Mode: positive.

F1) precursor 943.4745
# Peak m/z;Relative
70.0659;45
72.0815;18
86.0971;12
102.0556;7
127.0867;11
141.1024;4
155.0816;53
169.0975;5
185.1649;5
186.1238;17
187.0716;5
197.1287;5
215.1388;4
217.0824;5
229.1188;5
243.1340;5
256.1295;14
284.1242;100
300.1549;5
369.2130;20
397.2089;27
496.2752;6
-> C40H67N10O16+; most likely C40H66N10O16 as [M+H]+. No structure assigned. Confidence 0.74. It comes off at 127 s.
Assigned peaks: 70.0659 = C4H8N+; 72.0815 = C4H10N+; 86.0971 = C5H12N+; 102.0556 = C4H8NO2+; 127.0867 = C6H11N2O+; 141.1024 = C7H13N2O+; 155.0816 = C7H11N2O2+; 169.0975 = C8H13N2O2+; 185.1649 = C10H21N2O+; 186.1238 = C8H16N3O2+; 187.0716 = C7H11N2O4+; 197.1287 = C10H17N2O2+; 215.1388 = C10H19N2O3+; 217.0824 = C8H13N2O5+; 229.1188 = C10H17N2O4+; 243.1340 = C11H19N2O4+; 256.1295 = C11H18N3O4+; 284.1242 = C12H18N3O5+

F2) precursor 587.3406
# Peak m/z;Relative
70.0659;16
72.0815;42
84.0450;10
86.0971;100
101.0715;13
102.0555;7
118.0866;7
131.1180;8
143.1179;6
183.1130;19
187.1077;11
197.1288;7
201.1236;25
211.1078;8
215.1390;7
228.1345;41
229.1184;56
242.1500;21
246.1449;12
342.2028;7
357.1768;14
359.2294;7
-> Best ion formula, uncertain: C26H47N6O9+. Confidence 0.61. It comes off at 137 s.
Assigned peaks: 70.0659 = C4H8N+; 72.0815 = C4H10N+; 84.0450 = C4H6NO+; 86.0971 = C5H12N+; 101.0715 = C4H9N2O+; 102.0555 = C4H8NO2+; 118.0866 = C5H12NO2+; 131.1180 = C6H15N2O+; 143.1179 = C7H15N2O+; 183.1130 = C9H15N2O2+; 187.1077 = C8H15N2O3+; 197.1288 = C10H17N2O2+; 201.1236 = C9H17N2O3+; 211.1078 = C10H15N2O3+; 215.1390 = C10H19N2O3+; 228.1345 = C10H18N3O3+; 229.1184 = C10H17N2O4+; 242.1500 = C11H20N3O3+; 246.1449 = C10H20N3O4+; 342.2028 = C16H28N3O5+; 357.1768 = C15H25N4O6+; 359.2294 = C16H31N4O5+

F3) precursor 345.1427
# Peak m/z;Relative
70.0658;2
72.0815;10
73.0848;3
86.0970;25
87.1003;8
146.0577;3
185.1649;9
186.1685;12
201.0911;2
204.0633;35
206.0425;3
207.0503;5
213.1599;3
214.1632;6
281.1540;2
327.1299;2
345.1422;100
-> Small ions: 86.0970 C5H12N+, 72.0815 C4H10N+. It comes off at 136 s.

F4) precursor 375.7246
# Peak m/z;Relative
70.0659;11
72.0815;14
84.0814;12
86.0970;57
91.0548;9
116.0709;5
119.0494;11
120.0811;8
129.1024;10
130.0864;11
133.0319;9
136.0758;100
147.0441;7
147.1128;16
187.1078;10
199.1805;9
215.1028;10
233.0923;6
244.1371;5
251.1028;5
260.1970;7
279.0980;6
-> Small ions: 147.1128 C6H15N2O2+, 136.0758 C8H10NO+, 130.0864 C6H12NO2+, 129.1024 C6H13N2O+, 120.0811 C8H10N+, 91.0548 C7H7+, 86.0970 C5H12N+, 84.0814 C5H10N+, 72.0815 C4H10N+, 70.0659 C4H8N+. It comes off at 138 s.

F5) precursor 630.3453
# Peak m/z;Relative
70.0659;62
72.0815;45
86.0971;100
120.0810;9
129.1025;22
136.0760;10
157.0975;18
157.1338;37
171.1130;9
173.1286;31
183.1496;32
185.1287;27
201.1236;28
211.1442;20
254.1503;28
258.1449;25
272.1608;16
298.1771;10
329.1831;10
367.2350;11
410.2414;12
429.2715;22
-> Small ions: 173.1286 C8H17N2O2+, 171.1130 C8H15N2O2+, 157.1338 C8H17N2O+, 157.0975 C7H13N2O2+, 136.0760 C8H10NO+, 129.1025 C6H13N2O+, 120.0810 C8H10N+, 86.0971 C5H12N+, 72.0815 C4H10N+, 70.0659 C4H8N+. It comes off at 148 s.

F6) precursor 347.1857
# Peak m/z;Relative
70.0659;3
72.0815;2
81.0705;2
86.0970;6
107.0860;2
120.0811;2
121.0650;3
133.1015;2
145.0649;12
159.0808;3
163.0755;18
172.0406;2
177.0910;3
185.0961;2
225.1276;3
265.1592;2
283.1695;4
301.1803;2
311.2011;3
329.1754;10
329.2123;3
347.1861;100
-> Neutral losses: H2O to 329.1754, CH2O2 to 301.1803, CH2O2 + H2O to 283.1695. Small ions: 133.1015 C10H13+, 121.0650 C8H9O+, 120.0811 C8H10N+, 107.0860 C8H11+, 86.0970 C5H12N+, 81.0705 C6H9+, 72.0815 C4H10N+, 70.0659 C4H8N+. It comes off at 149 s.

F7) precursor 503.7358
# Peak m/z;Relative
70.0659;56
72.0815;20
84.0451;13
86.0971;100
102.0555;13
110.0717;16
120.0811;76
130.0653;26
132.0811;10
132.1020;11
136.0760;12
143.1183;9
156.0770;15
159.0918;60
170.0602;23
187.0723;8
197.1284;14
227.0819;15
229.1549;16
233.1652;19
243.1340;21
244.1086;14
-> Small ions: 159.0918 C10H11N2+, 156.0770 C6H10N3O2+, 143.1183 C7H15N2O+, 136.0760 C8H10NO+, 132.1020 C6H14NO2+, 132.0811 C9H10N+, 130.0653 C9H8N+, 120.0811 C8H10N+, 110.0717 C5H8N3+, 102.0555 C4H8NO2+, 86.0971 C5H12N+, 84.0451 C4H6NO+, 72.0815 C4H10N+, 70.0659 C4H8N+. It comes off at 146 s.

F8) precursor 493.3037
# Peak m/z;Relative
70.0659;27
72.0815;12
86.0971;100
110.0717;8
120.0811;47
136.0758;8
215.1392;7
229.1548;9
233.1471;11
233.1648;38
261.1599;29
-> Small ions: 136.0758 C8H10NO+, 120.0811 C8H10N+, 110.0717 C5H8N3+, 86.0971 C5H12N+, 72.0815 C4H10N+, 70.0659 C4H8N+. It comes off at 150 s.

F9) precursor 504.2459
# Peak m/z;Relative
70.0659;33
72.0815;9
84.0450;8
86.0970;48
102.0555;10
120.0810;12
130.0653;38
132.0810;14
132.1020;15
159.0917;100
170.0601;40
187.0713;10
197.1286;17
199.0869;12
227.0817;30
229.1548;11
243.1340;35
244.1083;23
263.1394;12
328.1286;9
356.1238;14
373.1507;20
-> Best ion formula, uncertain: C24H34N5O7+. Confidence 0.56. It comes off at 148 s.
Assigned peaks: 70.0659 = C4H8N+; 72.0815 = C4H10N+; 84.0450 = C4H6NO+; 86.0970 = C5H12N+; 102.0555 = C4H8NO2+; 120.0810 = C8H10N+; 130.0653 = C9H8N+; 132.0810 = C9H10N+; 132.1020 = C6H14NO2+; 159.0917 = C10H11N2+; 170.0601 = C11H8NO+; 187.0713 = C7H11N2O4+; 197.1286 = C10H17N2O2+; 199.0869 = C12H11N2O+; 227.0817 = C13H11N2O2+; 229.1548 = C11H21N2O3+; 243.1340 = C11H19N2O4+; 244.1083 = C13H14N3O2+; 263.1394 = C14H19N2O3+; 328.1286 = C17H18N3O4+; 356.1238 = C18H18N3O5+; 373.1507 = C18H21N4O5+

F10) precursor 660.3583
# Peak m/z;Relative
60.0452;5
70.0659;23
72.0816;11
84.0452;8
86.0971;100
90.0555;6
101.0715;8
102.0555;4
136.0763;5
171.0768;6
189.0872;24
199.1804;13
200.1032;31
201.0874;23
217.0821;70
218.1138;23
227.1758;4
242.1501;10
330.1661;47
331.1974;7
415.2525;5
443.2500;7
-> Small ions: 171.0768 C7H11N2O3+, 101.0715 C4H9N2O+, 90.0555 C3H8NO2+, 86.0971 C5H12N+, 84.0452 C4H6NO+, 72.0816 C4H10N+, 70.0659 C4H8N+. It comes off at 126 s.

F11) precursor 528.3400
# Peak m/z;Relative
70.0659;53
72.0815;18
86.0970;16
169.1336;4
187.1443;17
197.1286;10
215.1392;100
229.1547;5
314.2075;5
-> Small ions: 86.0970 C5H12N+, 72.0815 C4H10N+, 70.0659 C4H8N+. It comes off at 145 s.

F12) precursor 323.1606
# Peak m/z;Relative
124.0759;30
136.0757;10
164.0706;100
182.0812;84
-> Best ion formula, uncertain: C16H23N2O5+. Confidence 0.51. It comes off at 135 s.
Assigned peaks: 124.0759 = C7H10NO+; 136.0757 = C8H10NO+; 164.0706 = C9H10NO2+; 182.0812 = C9H12NO3+

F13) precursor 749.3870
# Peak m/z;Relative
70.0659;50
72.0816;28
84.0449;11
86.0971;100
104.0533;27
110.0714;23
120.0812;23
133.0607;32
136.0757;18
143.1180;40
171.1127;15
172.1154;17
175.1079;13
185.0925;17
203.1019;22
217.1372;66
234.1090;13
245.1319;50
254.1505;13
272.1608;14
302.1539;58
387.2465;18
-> Small ions: 143.1180 C7H15N2O+, 136.0757 C8H10NO+, 120.0812 C8H10N+, 110.0714 C5H8N3+, 86.0971 C5H12N+, 84.0449 C4H6NO+, 72.0816 C4H10N+, 70.0659 C4H8N+. It comes off at 142 s.

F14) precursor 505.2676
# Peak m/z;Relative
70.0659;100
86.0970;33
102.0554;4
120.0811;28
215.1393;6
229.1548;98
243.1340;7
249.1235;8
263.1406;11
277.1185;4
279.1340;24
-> C25H37N4O7+; most likely C25H36N4O7 as [M+H]+. No structure assigned. Confidence 0.81. It comes off at 145 s.
Assigned peaks: 70.0659 = C4H8N+; 86.0970 = C5H12N+; 102.0554 = C4H8NO2+; 120.0811 = C8H10N+; 215.1393 = C10H19N2O3+; 229.1548 = C11H21N2O3+; 243.1340 = C11H19N2O4+; 249.1235 = C13H17N2O3+; 263.1406 = C14H19N2O3+; 277.1185 = C14H17N2O4+; 279.1340 = C14H19N2O4+

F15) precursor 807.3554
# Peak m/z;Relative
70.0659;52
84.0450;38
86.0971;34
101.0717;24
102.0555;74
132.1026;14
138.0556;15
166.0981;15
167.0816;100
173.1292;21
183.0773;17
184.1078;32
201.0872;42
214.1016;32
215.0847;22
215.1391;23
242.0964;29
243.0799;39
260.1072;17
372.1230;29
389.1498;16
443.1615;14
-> C32H55N8O14S+; most likely C32H54N8O14S as [M+H]+. No structure assigned. Confidence 0.80. It comes off at 121 s.
Assigned peaks: 70.0659 = C4H8N+; 84.0450 = C4H6NO+; 86.0971 = C5H12N+; 101.0717 = C4H9N2O+; 102.0555 = C4H8NO2+; 132.1026 = C6H14NO2+; 138.0556 = C7H8NO2+; 166.0981 = C8H12N3O+; 173.1292 = C8H17N2O2+; 184.1078 = C8H14N3O2+; 214.1016 = C9H16N3OS+; 215.1391 = C10H19N2O3+

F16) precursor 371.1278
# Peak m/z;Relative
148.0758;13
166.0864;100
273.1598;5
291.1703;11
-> Neutral losses: SO3 to 291.1703. Tentative formulas, best first: C16H23N2O6S+ 0.77. If right, neutral C16H22N2O6S, [M+H]+. Assuming C16H23N2O6S+: fragments: 291.1703 C16H23N2O3+, 273.1598 C16H21N2O2+, 166.0864 C9H12NO2+, 148.0758 C9H10NO+. It comes off at 152 s.

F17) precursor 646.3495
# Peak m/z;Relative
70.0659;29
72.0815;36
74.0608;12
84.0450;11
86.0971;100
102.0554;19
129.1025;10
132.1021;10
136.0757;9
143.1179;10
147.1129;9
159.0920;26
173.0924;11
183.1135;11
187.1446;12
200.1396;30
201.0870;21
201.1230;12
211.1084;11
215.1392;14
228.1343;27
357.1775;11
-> Small ions: 173.0924 C7H13N2O3+, 159.0920 C10H11N2+, 147.1129 C6H15N2O2+, 143.1179 C7H15N2O+, 136.0757 C8H10NO+, 132.1021 C6H14NO2+, 129.1025 C6H13N2O+, 102.0554 C4H8NO2+, 86.0971 C5H12N+, 84.0450 C4H6NO+, 74.0608 C3H8NO+, 72.0815 C4H10N+, 70.0659 C4H8N+. Tentative formulas, best first: C37H48N3O7+ 0.11. It comes off at 129 s.

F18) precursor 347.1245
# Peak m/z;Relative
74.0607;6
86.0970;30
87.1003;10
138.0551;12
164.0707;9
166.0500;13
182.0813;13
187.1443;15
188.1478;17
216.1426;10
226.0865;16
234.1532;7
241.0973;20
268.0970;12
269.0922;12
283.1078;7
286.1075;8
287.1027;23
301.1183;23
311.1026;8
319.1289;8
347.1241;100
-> C17H19N2O6+; most likely C17H18N2O6 as [M+H]+. No structure assigned. A better scan would help confirm this. Confidence 0.76. It comes off at 127 s.
Chance of each structure for C17H18N2O6 [M+H]+: O=Cc1cc(CCC(=O)O)c(Cc2[nH]c(C=O)cc2CCC(=O)O)[nH]1: 0.20; none of these: 0.80
Assigned peaks: 74.0607 = C3H8NO+; 86.0970 = C5H12N+; 138.0551 = C7H8NO2+; 164.0707 = C9H10NO2+; 166.0500 = C8H8NO3+; 182.0813 = C9H12NO3+; 226.0865 = C14H12NO2+; 241.0973 = C14H13N2O2+; 268.0970 = C16H14NO3+ (loss of CH5NO3); 269.0922 = C15H13N2O3+ (loss of C2H6O3); 283.1078 = C16H15N2O3+ (loss of CH2O2 + H2O); 286.1075 = C16H16NO4+ (loss of CH3NO2); 287.1027 = C15H15N2O4+ (loss of C2H4O2); 301.1183 = C16H17N2O4+ (loss of CH2O2); 311.1026 = C17H15N2O4+ (loss of 2 H2O); 319.1289 = C16H19N2O5+ (loss of CO); 347.1241 = C17H19N2O6+ (precursor)

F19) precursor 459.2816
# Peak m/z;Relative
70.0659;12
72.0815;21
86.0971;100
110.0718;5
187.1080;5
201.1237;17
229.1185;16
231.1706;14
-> Tentatively CCC(C)C(N)C(=O)NC(CC(C)C)C(=O)NC(CC(=O)O)C(=O)NC(C(=O)O)C(C)C or a related isomer (C21H38N4O7, [M+H]+). Class: Polypeptides. Confidence 0.52. It comes off at 146 s.
Assigned peaks: 70.0659 = C4H8N+; 72.0815 = C4H10N+; 86.0971 = C5H12N+; 110.0718 = C5H8N3+; 187.1080 = C8H15N2O3+; 201.1237 = C9H17N2O3+; 229.1185 = C10H17N2O4+; 231.1706 = C11H23N2O3+

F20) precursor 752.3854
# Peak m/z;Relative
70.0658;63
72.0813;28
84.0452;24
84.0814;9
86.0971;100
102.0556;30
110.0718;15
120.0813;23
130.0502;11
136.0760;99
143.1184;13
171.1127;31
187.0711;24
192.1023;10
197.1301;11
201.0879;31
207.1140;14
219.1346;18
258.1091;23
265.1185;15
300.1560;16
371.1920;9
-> Small ions: 143.1184 C7H15N2O+, 136.0760 C8H10NO+, 130.0502 C5H8NO3+, 120.0813 C8H10N+, 110.0718 C5H8N3+, 102.0556 C4H8NO2+, 86.0971 C5H12N+, 84.0814 C5H10N+, 72.0813 C4H10N+, 70.0658 C4H8N+. It comes off at 135 s.

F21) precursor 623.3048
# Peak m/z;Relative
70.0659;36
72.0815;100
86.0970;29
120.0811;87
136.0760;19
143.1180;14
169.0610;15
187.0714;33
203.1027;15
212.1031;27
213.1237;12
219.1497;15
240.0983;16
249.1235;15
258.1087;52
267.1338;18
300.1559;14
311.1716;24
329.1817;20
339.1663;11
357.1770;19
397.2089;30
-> Small ions: 169.0610 C7H9N2O3+, 143.1180 C7H15N2O+, 136.0760 C8H10NO+, 120.0811 C8H10N+, 86.0970 C5H12N+, 72.0815 C4H10N+, 70.0659 C4H8N+. It comes off at 119 s.

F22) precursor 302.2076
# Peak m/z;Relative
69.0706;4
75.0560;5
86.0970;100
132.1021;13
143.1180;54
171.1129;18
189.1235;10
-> Tentatively Gly-Leu-Ile, CCC(C)C(NC(=O)C(CC(C)C)NC(=O)CN)C(=O)O or a related isomer (C14H27N3O4, [M+H]+). Confidence 0.50. It comes off at 124 s.
Chance of each structure for C14H27N3O4 [M+H]+: Gly-Ile-Ile, CCC(C)C(NC(=O)C(NC(=O)CN)C(C)CC)C(=O)O: 0.17; Gly-Leu-Ile, CCC(C)C(NC(=O)C(CC(C)C)NC(=O)CN)C(=O)O: 0.05; Gly-Ile-Leu, CCC(C)C(NC(=O)CN)C(=O)NC(CC(C)C)C(=O)O: 0.04; none of these: 0.74
Assigned peaks: 69.0706 = C5H9+; 75.0560 = C2H7N2O+; 86.0970 = C5H12N+; 132.1021 = C6H14NO2+; 143.1180 = C7H15N2O+; 171.1129 = C8H15N2O2+; 189.1235 = C8H17N2O3+

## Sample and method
Sample origin: Mus musculus
Mass spectrometer: Q Exactive
Material: feces
Genotype: ApoE knockout
Treatment: no spike-in
Dataset: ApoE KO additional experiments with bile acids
